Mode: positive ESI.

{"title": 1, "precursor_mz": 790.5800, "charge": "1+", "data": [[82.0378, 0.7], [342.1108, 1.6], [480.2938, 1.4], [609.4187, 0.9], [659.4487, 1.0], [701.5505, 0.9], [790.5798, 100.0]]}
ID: Ion formula probably C44H81NNaO9+. A better scan would help confirm this. Confidence 0.71. It comes off at 10.7 min.
Fragment ions: 790.5798 = C44H81NNaO9+ precursor | 659.4487 = C37H64NaO8+

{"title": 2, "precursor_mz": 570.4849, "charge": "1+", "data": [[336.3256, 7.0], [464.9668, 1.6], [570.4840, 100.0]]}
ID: Tentatively the lipid Cer 35:3;O2 (C35H65NO3, [M+Na]+). This ion alone may not settle the call. Confidence 0.52. It comes off at 10.8 min.
Fragment ions: 570.4840 = C35H65NNaO3+ precursor | 336.3256 = C22H42NO+

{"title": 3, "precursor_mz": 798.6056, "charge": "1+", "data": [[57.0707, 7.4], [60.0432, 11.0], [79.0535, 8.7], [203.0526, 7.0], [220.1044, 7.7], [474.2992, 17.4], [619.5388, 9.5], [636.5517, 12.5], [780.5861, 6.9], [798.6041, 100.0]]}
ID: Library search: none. No formula scored well. Losses from the precursor: C6H10O5 to 636.5517. Small ions: 79.0535 C6H7+. It comes off at 10.8 min.

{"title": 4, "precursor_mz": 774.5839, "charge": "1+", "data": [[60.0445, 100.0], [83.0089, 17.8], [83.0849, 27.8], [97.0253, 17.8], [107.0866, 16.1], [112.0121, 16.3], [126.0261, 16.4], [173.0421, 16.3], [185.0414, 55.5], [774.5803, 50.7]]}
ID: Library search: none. No formula scored well. Small ions: 83.0849 C6H11+, 60.0445 C2H6NO+. It comes off at 10.8 min.

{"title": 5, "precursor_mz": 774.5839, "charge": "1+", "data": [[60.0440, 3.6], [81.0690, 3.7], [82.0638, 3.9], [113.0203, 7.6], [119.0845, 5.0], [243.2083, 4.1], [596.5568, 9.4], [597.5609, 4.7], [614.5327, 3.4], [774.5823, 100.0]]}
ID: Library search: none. No formula scored well. Small ions: 119.0845 C9H11+, 81.0690 C6H9+, 60.0440 C2H6NO+. It comes off at 10.8 min.

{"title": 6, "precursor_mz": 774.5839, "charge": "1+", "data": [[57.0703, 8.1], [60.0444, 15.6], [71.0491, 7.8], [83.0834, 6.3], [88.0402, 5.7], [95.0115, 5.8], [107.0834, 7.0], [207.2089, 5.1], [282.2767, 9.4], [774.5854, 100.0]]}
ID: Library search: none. No formula scored well. Small ions: 95.0115 C5H3O2+, 71.0491 C4H7O+, 60.0444 C2H6NO+, 57.0703 C4H9+. It comes off at 10.9 min.

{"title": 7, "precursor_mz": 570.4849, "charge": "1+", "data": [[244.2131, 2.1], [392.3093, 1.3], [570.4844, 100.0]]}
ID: Ion formula probably C35H65NNaO3+. This ion alone may not settle the call. It comes off at 10.7 min.

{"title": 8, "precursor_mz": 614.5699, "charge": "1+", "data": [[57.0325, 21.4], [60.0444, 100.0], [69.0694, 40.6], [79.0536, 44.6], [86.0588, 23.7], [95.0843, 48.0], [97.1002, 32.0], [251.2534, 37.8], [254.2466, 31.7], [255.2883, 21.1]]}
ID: Likely formula C37H75NO5 ([M+H]+, ion C37H76NO5+). Class: Sphingolipids. A better scan would help confirm this. Confidence 0.91. It comes off at 10.8 min.
Fragment ions: 254.2466 = C16H32NO+ | 97.1002 = C7H13+ | 95.0843 = C7H11+ | 86.0588 = C4H8NO+ | 79.0536 = C6H7+ | 69.0694 = C5H9+ | 60.0444 = C2H6NO+ | 57.0325 = C3H5O+

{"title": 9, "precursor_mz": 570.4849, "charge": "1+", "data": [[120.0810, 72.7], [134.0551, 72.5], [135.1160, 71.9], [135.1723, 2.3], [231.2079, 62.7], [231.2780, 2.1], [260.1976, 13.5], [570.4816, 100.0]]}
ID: Ion formula probably C35H65NNaO3+. This ion alone may not settle the call. Confidence 0.71. It comes off at 10.7 min.
Fragment ions: 570.4816 = C35H65NNaO3+ precursor | 260.1976 = C15H27NNaO+ | 135.1160 = C10H15+ | 120.0810 = C8H10N+

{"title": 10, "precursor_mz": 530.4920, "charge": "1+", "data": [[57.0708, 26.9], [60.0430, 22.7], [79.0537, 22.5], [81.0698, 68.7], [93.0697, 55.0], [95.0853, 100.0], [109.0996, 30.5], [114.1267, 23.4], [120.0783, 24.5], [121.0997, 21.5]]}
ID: Ion formula probably C35H64NO2+. A better scan would help confirm this. Confidence 0.87. It comes off at 10.8 min.
Fragment ions: 114.1267 = C7H16N+ | 95.0853 = C7H11+ | 93.0697 = C7H9+ | 81.0698 = C6H9+ | 79.0537 = C6H7+

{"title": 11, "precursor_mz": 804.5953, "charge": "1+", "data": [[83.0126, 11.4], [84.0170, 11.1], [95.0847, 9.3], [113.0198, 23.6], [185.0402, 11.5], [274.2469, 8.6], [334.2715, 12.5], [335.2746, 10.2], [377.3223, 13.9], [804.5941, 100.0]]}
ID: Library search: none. No formula scored well. Small ions: 95.0847 C7H11+, 83.0126 C4H3O2+. It comes off at 10.9 min.

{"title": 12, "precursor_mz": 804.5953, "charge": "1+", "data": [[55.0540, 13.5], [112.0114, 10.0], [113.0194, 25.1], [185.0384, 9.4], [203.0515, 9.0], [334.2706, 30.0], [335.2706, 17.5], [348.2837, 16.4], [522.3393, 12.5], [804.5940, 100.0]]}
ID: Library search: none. No formula scored well. Small ions: 55.0540 C4H7+. It comes off at 10.8 min.

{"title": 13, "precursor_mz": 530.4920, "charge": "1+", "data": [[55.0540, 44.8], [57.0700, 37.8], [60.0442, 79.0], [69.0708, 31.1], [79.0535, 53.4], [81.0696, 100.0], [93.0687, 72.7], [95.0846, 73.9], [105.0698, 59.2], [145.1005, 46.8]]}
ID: Ion formula probably C35H64NO2+. A better scan would help confirm this. Confidence 0.83. It comes off at 10.7 min.
Fragment ions: 145.1005 = C11H13+ | 105.0698 = C8H9+ | 95.0846 = C7H11+ | 93.0687 = C7H9+ | 81.0696 = C6H9+ | 79.0535 = C6H7+ | 60.0442 = C2H6NO+ | 57.0700 = C4H9+ | 55.0540 = C4H7+

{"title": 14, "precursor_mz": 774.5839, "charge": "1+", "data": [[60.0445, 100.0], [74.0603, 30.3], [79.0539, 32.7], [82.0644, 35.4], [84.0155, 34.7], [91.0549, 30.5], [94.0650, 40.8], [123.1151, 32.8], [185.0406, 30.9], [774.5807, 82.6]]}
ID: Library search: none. No formula scored well. Small ions: 94.0650 C6H8N+, 82.0644 C5H8N+, 79.0539 C6H7+, 74.0603 C3H8NO+, 60.0445 C2H6NO+. It comes off at 10.9 min.

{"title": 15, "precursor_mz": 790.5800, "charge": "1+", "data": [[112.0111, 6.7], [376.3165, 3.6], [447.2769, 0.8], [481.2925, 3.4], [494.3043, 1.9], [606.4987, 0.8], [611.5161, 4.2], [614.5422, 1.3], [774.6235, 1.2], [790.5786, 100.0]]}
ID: Ion formula probably C44H81NNaO9+. A better scan would help confirm this. Confidence 0.72. It comes off at 10.7 min.
Fragment ions: 790.5786 = C44H81NNaO9+ precursor | 494.3043 = C25H45NNaO7+ | 376.3165 = C22H43NNaO2+

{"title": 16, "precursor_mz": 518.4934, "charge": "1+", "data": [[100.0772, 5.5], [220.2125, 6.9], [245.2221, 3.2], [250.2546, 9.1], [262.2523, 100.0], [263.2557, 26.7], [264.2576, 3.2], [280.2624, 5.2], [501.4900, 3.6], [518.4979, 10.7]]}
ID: The ion is C34H64NO2+. A better scan would help confirm this. Confidence 0.96. It comes off at 10.9 min.
Fragment ions: 280.2624 = C18H34NO+ | 262.2523 = C18H32N+

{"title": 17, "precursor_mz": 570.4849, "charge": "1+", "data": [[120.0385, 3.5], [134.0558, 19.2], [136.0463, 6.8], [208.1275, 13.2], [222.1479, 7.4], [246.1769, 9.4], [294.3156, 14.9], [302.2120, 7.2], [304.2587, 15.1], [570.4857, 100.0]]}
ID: Ion formula probably C35H65NNaO3+. This ion alone may not settle the call. It comes off at 10.7 min.

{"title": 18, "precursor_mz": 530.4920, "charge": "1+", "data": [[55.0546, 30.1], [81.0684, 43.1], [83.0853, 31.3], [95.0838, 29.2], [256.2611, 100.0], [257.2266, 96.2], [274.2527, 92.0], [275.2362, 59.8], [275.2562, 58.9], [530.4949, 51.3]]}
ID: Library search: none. Tentative formulas, best first: C35H64NO2+ 0.65. If right, neutral C35H63NO2, [M+H]+. If C35H64NO2+: main product ions: 275.2362 C19H31O+, 274.2527 C19H32N+, 257.2266 C19H29+, 256.2611 C16H34NO+, 83.0853 C6H11+, 55.0546 C4H7+. It comes off at 10.8 min.

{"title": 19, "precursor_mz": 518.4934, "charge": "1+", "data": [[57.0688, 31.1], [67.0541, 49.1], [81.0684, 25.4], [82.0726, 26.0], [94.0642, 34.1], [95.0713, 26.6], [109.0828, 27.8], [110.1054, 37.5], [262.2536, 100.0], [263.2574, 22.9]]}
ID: The ion is C34H64NO2+. It comes off at 10.9 min.

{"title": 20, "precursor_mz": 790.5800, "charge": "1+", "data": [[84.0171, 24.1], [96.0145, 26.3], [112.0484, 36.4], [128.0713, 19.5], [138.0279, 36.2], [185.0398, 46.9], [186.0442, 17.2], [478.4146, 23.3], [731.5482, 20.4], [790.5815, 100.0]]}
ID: Ion formula probably C44H81NNaO9+. A better scan would help confirm this. Confidence 0.72. It comes off at 10.7 min.
Fragment ions: 790.5815 = C44H81NNaO9+ precursor | 478.4146 = C32H55NaO+•

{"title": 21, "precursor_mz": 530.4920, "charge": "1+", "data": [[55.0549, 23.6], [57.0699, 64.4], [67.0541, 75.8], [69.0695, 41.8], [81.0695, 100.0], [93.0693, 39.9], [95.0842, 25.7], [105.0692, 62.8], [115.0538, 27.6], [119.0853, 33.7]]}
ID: Ion formula probably C35H64NO2+. A better scan would help confirm this. Confidence 0.82. It comes off at 10.8 min.
Fragment ions: 119.0853 = C9H11+ | 115.0538 = C9H7+ | 105.0692 = C8H9+ | 95.0842 = C7H11+ | 93.0693 = C7H9+ | 81.0695 = C6H9+ | 69.0695 = C5H9+ | 67.0541 = C5H7+ | 57.0699 = C4H9+ | 55.0549 = C4H7+

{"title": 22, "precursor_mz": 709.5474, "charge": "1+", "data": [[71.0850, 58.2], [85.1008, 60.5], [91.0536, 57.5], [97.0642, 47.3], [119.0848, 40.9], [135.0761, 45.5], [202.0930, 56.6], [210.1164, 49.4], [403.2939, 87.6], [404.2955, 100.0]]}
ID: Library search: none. No formula scored well. Small ions: 119.0848 C9H11+, 91.0536 C7H7+, 85.1008 C6H13+, 71.0850 C5H11+. It comes off at 10.9 min.

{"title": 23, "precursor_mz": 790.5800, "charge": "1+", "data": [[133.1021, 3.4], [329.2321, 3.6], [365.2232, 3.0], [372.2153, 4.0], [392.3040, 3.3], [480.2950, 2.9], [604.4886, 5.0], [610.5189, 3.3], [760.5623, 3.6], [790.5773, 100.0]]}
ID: Tentatively the lipid HexCer 38:3;O3 (C44H81NO9, [M+Na]+). A better scan would help confirm this. Confidence 0.67. It comes off at 10.7 min.
Fragment ions: 790.5773 = C44H81NNaO9+ precursor | 480.2950 = C26H42NO7+ | 372.2153 = C22H30NO4+ | 329.2321 = C18H33O5+

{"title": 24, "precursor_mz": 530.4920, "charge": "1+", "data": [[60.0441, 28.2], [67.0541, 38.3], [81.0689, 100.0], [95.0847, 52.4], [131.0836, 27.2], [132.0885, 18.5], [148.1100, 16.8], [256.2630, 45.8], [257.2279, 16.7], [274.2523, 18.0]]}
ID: Ion formula probably C35H64NO2+. A better scan would help confirm this. Confidence 0.84. It comes off at 10.7 min.
Fragment ions: 274.2523 = C19H32N+ | 256.2630 = C16H34NO+ | 95.0847 = C7H11+ | 81.0689 = C6H9+ | 67.0541 = C5H7+ | 60.0441 = C2H6NO+

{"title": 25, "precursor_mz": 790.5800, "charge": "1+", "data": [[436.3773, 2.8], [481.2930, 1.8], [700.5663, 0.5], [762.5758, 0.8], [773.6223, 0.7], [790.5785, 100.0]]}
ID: Ion formula probably C44H81NNaO9+. A better scan would help confirm this. It comes off at 10.7 min.

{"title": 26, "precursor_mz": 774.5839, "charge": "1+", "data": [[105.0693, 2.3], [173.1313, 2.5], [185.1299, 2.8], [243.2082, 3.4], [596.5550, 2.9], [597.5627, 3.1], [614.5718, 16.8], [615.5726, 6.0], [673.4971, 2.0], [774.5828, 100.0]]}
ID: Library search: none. No formula scored well. Small ions: 173.1313 C13H17+, 105.0693 C8H9+. It comes off at 10.8 min.

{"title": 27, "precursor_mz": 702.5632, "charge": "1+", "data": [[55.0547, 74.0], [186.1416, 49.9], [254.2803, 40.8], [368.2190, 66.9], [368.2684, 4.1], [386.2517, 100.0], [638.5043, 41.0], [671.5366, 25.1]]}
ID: Ion formula probably C38H76N3O8+. Confidence 0.63. It comes off at 10.9 min.
Fragment ions: 638.5043 = C36H68N3O6+ loss of C2H8O2 | 386.2517 = C20H36NO6+ | 368.2684 = C23H34N3O+ | 368.2190 = C23H30NO3+ | 55.0547 = C4H7+
Ranked candidates for C38H72N2O8 [M+NH4]+: Calcium ionophore I, CCOC(=O)CCCCCCCCCCCN(C)C(=O)COC(C)C(C)OCC(=O)N(C)CCCCCCCCCCCC(=O)OCC: 0.46 | other: 0.54

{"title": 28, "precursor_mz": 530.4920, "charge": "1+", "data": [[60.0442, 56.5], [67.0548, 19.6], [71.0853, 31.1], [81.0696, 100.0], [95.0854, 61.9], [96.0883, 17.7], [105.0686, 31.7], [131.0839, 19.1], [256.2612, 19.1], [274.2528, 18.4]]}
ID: Ion formula probably C35H64NO2+. A better scan would help confirm this. Confidence 0.83. It comes off at 10.7 min.
Fragment ions: 274.2528 = C19H32N+ | 256.2612 = C16H34NO+ | 105.0686 = C8H9+ | 95.0854 = C7H11+ | 81.0696 = C6H9+ | 71.0853 = C5H11+ | 67.0548 = C5H7+ | 60.0442 = C2H6NO+

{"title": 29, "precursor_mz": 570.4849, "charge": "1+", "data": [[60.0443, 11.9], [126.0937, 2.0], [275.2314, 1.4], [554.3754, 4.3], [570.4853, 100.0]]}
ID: Ion formula probably C35H65NNaO3+. This ion alone may not settle the call. Confidence 0.62. It comes off at 10.8 min.
Fragment ions: 570.4853 = C35H65NNaO3+ precursor | 60.0443 = C2H6NO+

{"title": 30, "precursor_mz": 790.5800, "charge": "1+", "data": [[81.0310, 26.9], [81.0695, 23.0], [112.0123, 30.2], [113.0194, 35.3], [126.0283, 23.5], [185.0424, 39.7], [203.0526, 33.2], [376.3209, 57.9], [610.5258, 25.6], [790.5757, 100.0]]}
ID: Tentatively the lipid HexCer 38:3;O3 (C44H81NO9, [M+Na]+). A better scan would help confirm this. Confidence 0.67. It comes off at 10.7 min.
Fragment ions: 790.5757 = C44H81NNaO9+ precursor | 610.5258 = C39H71NaO3+• | 376.3209 = C24H42NO2+ | 203.0526 = C6H12NaO6+ | 81.0695 = C6H9+ | 81.0310 = C3H6NaO+

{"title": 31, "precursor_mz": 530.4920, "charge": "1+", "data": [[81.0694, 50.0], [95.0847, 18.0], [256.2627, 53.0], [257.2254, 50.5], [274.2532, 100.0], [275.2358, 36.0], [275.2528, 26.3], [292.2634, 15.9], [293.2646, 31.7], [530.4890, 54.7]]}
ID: Ion formula probably C35H64NO2+. A better scan would help confirm this. Confidence 0.85. It comes off at 10.7 min.
Fragment ions: 530.4890 = C35H64NO2+ precursor | 292.2634 = C19H34NO+ | 275.2358 = C19H31O+ | 274.2532 = C19H32N+ | 257.2254 = C19H29+ | 256.2627 = C16H34NO+ | 95.0847 = C7H11+ | 81.0694 = C6H9+

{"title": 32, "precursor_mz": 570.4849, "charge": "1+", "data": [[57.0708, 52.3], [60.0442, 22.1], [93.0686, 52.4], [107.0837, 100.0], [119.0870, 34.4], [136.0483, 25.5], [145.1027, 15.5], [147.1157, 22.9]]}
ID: Ion formula probably C35H65NNaO3+. This ion alone may not settle the call. It comes off at 10.7 min.

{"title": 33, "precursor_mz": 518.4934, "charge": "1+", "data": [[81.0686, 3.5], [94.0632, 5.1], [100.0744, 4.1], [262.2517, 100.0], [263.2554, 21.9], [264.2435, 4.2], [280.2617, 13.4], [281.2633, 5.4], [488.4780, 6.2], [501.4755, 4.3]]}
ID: The ion is C34H64NO2+. A better scan would help confirm this. Confidence 0.96. It comes off at 10.9 min.
Fragment ions: 488.4780 = C33H62NO+ loss of CH2O | 280.2617 = C18H34NO+ | 262.2517 = C18H32N+

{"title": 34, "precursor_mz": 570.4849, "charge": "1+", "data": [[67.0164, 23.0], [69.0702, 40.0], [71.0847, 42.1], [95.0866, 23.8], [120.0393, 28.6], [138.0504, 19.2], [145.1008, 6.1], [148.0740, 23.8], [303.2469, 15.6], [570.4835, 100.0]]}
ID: Ion formula probably C35H65NNaO3+. This ion alone may not settle the call. It comes off at 10.7 min.

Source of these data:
Organism or sample type: Tunicata
MS platform: 6545 Q-TOF LC/MS
Preparation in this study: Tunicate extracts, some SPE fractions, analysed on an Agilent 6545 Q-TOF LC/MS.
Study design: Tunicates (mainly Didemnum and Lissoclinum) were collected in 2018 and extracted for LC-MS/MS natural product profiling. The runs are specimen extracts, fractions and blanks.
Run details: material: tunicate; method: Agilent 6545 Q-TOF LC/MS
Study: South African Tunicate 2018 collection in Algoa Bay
